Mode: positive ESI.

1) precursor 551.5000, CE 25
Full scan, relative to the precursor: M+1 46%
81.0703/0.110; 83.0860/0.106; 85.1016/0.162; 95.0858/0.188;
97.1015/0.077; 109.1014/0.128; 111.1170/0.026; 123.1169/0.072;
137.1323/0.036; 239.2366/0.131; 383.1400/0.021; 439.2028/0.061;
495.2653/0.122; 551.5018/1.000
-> Ion formula C35H67O4+; adduct and structure open. Likely class: Glycerolipids. It comes off at 1114 s.
Peak assignments: 81.0703: C6H9+ | 83.0860: C6H11+ | 85.1016: C6H13+ | 95.0858: C7H11+ | 97.1015: C7H13+ | 109.1014: C8H13+ | 111.1170: C8H15+ | 123.1169: C9H15+ | 137.1323: C10H17+ | 239.2366: C16H31O+ | 551.5018: C35H67O4+ (precursor)

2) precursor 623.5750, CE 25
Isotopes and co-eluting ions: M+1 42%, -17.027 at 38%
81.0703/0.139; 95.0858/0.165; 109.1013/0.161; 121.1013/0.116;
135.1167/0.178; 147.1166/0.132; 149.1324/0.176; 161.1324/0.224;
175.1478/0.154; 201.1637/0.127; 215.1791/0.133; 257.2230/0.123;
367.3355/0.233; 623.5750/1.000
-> Ion formula probably C43H75O2+. It comes off at 1114 s.
Peak assignments: 81.0703: C6H9+ | 95.0858: C7H11+ | 109.1013: C8H13+ | 121.1013: C9H13+ | 135.1167: C10H15+ | 147.1166: C11H15+ | 149.1324: C11H17+ | 161.1324: C12H17+ | 175.1478: C13H19+ | 201.1637: C15H21+ | 215.1791: C16H23+ | 367.3355: C27H43+ | 623.5750: C43H75O2+ (precursor)

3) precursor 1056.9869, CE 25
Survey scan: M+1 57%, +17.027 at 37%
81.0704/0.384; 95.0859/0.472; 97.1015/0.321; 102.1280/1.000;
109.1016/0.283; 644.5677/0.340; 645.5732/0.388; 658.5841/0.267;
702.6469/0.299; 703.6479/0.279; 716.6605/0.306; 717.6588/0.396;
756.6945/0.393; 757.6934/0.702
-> Ion formula probably C68H130NO6+. It comes off at 1114 s.
Peak assignments: 81.0704: C6H9+ | 95.0859: C7H11+ | 97.1015: C7H13+ | 109.1016: C8H13+ | 703.6479: C45H85NO4+• | 757.6934: C49H91NO4+•

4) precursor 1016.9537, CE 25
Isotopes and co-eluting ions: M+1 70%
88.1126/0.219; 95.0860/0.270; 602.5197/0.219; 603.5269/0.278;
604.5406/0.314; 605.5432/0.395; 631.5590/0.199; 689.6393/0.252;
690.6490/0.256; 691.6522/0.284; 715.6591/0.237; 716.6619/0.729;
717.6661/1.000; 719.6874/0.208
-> Ion formula C65H126NO6+; adduct and structure open. This scan alone may not settle the call. It comes off at 1114 s.

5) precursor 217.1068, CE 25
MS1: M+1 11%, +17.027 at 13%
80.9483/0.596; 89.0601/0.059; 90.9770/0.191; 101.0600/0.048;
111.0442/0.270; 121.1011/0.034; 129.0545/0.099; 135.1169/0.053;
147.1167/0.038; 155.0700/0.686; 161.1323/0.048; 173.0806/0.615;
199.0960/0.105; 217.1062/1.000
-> C10H17O5+; most likely C10H16O5 as [M+H]+. No structure assigned. It comes off at 1115 s.
Ranked candidates: 0.29 Lactone G (AA-DEG), O=C1CCCCC(=O)OCCOCCO1 as [M+H]+ | 0.05 bis(2-hydroxyethyl) hexanedioate, O=C(CCCCC(=O)OCCO)OCCO as [M+H-H2O]+ | 0.66 other
Peak assignments: 89.0601: C4H9O2+ | 101.0600: C5H9O2+ | 111.0442: C6H7O2+ | 121.1011: C9H13+ (loss of CH4O5) | 129.0545: C6H9O3+ (loss of C4H8O2) | 155.0700: C8H11O3+ (loss of C2H6O2) | 173.0806: C8H13O4+ (loss of C2H4O) | 199.0960: C10H15O4+ (loss of H2O) | 217.1062: C10H17O5+ (precursor)

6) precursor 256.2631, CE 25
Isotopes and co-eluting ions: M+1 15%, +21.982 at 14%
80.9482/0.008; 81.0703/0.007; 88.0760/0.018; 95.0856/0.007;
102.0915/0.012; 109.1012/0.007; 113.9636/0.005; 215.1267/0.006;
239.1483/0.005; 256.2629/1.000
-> C16H34NO+; most likely C16H33NO as [M+H]+. No structure assigned. It comes off at 1115 s.
Peak assignments: 81.0703: C6H9+ | 88.0760: C4H10NO+ | 95.0856: C7H11+ | 102.0915: C5H12NO+ | 109.1012: C8H13+ | 256.2629: C16H34NO+ (precursor)

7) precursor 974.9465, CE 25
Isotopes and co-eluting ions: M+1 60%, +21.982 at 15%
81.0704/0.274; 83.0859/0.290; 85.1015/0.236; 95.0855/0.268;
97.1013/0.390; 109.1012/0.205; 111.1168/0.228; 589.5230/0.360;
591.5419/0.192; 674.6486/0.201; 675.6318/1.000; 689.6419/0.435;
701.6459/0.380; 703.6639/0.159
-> Ion formula probably C63H124NO5+. This scan alone may not settle the call. It comes off at 1116 s.

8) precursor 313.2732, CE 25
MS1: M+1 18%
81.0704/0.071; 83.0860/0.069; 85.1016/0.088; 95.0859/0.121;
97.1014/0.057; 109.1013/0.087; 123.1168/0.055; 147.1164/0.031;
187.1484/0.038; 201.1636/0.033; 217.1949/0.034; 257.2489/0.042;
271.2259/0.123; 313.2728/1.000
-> Ion formula C19H37O3+; adduct and structure open. It comes off at 1116 s.
Peak assignments: 81.0704: C6H9+ | 83.0860: C6H11+ | 85.1016: C6H13+ | 95.0859: C7H11+ | 97.1014: C7H13+ | 109.1013: C8H13+ | 123.1168: C9H15+ | 147.1164: C11H15+ | 217.1949: C16H25+ (loss of C3H12O3) | 313.2728: C19H37O3+ (precursor)

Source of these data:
Source: Homo sapiens
Instrument: ABI Sciex 6600 TripleTOF
Study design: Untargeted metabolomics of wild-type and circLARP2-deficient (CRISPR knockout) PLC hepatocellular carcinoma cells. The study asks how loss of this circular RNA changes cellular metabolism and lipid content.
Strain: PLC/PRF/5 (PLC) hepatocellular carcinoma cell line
Material: Cultured cells
Genotype: wild type
Sample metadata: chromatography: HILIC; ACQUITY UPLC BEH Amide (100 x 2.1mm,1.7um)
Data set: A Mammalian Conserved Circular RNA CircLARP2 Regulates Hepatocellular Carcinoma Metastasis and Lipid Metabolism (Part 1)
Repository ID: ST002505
